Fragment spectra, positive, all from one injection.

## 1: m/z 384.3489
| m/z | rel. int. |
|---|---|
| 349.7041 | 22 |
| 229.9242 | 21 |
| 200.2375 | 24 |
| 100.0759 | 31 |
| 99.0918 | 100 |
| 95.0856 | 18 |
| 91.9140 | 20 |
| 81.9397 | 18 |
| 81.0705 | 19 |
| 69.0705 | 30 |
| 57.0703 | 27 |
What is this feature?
No annotation. It comes off at 2.9 min.

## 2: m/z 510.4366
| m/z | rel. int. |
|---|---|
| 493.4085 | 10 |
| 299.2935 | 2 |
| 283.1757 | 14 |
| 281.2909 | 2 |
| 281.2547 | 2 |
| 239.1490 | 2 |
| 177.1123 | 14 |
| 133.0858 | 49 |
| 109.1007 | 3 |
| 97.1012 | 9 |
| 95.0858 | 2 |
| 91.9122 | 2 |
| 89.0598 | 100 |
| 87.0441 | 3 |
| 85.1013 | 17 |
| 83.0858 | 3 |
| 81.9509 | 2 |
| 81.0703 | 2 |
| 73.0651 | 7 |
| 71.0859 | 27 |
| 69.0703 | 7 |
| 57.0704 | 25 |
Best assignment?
Tentatively CCCCCCCCCCCCCCCOCCOCCOCCOCCOCCOCCO or a related isomer (C27H56O7, [M+NH4]+). It comes off at 2.9 min.
Chance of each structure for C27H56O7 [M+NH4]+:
  CCCCCCCCCCCCCCCOCCOCCOCCOCCOCCOCCO (0.56)
  none of these (0.44)
Fragment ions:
  493.4085 = C27H57O7+ (loss of NH3)
  283.1757 = C12H27O7+
  97.1012 = C7H13+
  85.1013 = C6H13+
  73.0651 = C4H9O+
  71.0859 = C5H11+
  69.0703 = C5H9+
  57.0704 = C4H9+

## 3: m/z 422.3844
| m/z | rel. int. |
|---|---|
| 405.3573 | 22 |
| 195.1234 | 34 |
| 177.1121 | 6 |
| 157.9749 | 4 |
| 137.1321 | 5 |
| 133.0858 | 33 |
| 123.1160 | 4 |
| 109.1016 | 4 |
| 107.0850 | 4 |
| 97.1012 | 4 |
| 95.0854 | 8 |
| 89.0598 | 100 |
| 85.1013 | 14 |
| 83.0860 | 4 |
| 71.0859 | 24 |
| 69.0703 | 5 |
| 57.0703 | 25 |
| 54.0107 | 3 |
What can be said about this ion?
Tentatively 2-[2-[2-(2-pentadecoxyethoxy)ethoxy]ethoxy]ethanol, CCCCCCCCCCCCCCCOCCOCCOCCOCCO or a related isomer (C23H48O5, [M+NH4]+). Likely class: Organooxygen compounds. It comes off at 2.9 min.
Chance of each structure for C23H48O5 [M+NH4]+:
  2-[2-[2-(2-pentadecoxyethoxy)ethoxy]ethoxy]ethanol, CCCCCCCCCCCCCCCOCCOCCOCCOCCO (0.70)
  none of these (0.30)
Fragment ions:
  405.3573 = C23H49O5+ (loss of NH3)
  195.1234 = C8H19O5+
  137.1321 = C10H17+
  123.1160 = C9H15+
  109.1016 = C8H13+
  95.0854 = C7H11+
  85.1013 = C6H13+
  83.0860 = C6H11+
  71.0859 = C5H11+
  69.0703 = C5H9+
  57.0703 = C4H9+

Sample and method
Mass spectrometer: Q Exactive
Method: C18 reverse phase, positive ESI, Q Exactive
Run type: blank
Project: ABX 3D Mouse Plates 17-21
Accession: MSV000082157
